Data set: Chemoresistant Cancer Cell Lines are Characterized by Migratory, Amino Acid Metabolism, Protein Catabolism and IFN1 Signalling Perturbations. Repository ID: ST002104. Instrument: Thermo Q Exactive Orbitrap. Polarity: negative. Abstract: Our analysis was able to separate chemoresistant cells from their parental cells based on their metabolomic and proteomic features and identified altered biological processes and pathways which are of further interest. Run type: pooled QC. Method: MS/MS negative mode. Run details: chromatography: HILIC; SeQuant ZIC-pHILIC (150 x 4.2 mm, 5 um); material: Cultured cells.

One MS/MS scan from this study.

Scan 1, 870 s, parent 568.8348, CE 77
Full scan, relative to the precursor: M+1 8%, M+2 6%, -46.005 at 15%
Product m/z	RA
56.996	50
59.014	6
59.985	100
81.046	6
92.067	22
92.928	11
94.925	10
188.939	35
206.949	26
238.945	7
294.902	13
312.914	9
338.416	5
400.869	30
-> Reads as inorganic or metal-containing ion. (p = 0.65)
